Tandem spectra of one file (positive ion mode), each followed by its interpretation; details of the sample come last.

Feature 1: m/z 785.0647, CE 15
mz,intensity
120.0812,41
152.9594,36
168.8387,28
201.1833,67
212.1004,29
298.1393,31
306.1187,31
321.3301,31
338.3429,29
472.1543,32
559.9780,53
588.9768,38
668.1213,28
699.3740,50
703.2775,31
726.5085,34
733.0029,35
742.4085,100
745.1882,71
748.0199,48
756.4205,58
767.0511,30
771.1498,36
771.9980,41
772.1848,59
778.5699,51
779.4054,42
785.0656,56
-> Mass differences fit H2O to 767.0511. By mass alone: 120.0812 C8H10N+. Possible markers: 120.0812 (phenylalanine immonium). Formula: undetermined. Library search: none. The spectrum may be mixed. It comes off at 5.8 min.

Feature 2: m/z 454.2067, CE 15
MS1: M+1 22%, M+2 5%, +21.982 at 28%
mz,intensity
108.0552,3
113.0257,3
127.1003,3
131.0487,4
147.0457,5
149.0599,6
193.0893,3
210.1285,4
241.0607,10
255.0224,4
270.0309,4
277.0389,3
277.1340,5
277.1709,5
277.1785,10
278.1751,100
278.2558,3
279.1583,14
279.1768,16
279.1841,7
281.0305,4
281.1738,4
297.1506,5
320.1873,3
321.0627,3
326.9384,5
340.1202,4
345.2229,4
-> Likely formula C22H31NO9 ([M+H]+, ion C22H32NO9+). This scan alone may not settle the call. It comes off at 5.9 min.
Annotated peaks: 149.0599: C9H9O2+; 277.1785: C17H25O3+ loss of C5H7NO6; 278.1751: C16H24NO3+ loss of C6H8O6; 279.1583: C16H23O4+ loss of C6H9NO5; 281.1738: C16H25O4+ loss of C6H7NO5; 297.1506: C19H21O3+ loss of C3H11NO6; 340.1202: C19H18NO5+ loss of C3H14O4
Ranked candidates for C22H31NO9 [M+H]+: O=C(O)C1OC(Oc2cc(CCCCC(=O)N3CCCCC3)ccc2O)C(O)C(O)C1O (in silico) 7%; O=C(O)C1OC(Oc2ccc(CCCCC(=O)N3CCCCC3)cc2O)C(O)C(O)C1O (in silico) 7%; other 86%

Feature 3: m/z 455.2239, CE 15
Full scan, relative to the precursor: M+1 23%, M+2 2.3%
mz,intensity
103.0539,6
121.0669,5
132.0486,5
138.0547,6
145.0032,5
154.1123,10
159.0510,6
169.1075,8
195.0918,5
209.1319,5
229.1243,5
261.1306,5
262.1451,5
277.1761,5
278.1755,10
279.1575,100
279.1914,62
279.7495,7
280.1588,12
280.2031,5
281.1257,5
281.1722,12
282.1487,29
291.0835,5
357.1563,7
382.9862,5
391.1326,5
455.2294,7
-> Likely formula C21H36O9 ([M+Na]+, ion C21H36NaO9+). This scan alone may not settle the call. It comes off at 6.1 min.
Annotated peaks: 103.0539: C8H7+; 229.1243: C15H17O2+; 261.1306: C10H22NaO6+ loss of C11H14O3; 277.1761: C15H26NaO3+ loss of C6H10O6; 279.1914: C15H28NaO3+ loss of C6H8O6; 281.1257: C11H21O8+ loss of C10H15NaO; 281.1722: C14H26NaO4+ loss of C7H10O5; 357.1563: C17H25O8+ loss of C4H11NaO; 455.2294: precursor

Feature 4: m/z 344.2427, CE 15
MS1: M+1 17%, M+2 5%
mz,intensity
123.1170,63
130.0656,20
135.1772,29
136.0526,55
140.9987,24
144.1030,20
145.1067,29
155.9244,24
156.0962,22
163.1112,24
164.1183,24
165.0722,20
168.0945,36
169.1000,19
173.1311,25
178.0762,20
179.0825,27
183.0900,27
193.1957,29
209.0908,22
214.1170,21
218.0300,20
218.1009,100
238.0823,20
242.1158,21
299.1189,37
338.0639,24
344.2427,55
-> By mass alone: 144.1030 C7H14NO2+, 130.0656 C9H8N+, 123.1170 C9H15+. Possible markers: 130.0656 (indole methylene). Formula: undetermined. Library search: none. It comes off at 6.6 min.

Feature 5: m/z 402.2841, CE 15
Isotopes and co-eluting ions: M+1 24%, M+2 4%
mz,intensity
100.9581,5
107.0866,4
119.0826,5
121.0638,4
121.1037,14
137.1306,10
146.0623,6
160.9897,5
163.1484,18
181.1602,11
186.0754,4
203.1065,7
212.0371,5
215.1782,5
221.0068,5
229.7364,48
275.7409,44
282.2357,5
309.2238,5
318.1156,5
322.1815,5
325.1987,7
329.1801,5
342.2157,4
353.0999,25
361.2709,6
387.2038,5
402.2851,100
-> By mass alone: 163.1484 C12H19+, 107.0866 C8H11+. Formula: undetermined. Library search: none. It comes off at 6.8 min.

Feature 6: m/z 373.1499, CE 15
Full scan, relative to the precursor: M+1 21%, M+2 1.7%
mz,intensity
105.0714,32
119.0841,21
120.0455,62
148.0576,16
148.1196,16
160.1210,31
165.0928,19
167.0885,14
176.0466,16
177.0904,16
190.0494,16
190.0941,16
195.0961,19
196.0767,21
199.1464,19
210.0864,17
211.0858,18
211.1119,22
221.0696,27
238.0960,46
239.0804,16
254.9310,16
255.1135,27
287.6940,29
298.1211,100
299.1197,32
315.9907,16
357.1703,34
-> Formula: undetermined. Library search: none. It comes off at 6.9 min.

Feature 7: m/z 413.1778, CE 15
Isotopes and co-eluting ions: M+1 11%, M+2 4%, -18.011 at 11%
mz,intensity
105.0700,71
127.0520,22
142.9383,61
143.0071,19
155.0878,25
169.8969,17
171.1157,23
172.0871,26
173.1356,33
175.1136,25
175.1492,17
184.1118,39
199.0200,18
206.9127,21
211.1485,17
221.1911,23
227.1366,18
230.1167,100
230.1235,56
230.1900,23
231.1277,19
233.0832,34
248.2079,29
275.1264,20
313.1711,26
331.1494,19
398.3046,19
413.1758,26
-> By mass alone: 105.0700 C8H9+. Formula: undetermined. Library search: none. It comes off at 7.2 min.

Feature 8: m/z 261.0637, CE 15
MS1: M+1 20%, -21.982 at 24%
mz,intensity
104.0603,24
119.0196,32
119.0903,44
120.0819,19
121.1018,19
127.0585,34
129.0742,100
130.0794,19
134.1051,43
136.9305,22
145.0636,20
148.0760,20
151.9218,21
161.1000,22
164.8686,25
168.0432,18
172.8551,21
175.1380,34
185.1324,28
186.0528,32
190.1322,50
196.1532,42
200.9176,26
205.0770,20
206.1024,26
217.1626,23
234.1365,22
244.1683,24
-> By mass alone: 120.0819 C8H10N+. Possible markers: 120.0819 (phenylalanine immonium). Formula: undetermined. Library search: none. It comes off at 7.2 min.

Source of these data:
Mass spectrometer: Waters SYNAPT G2-S
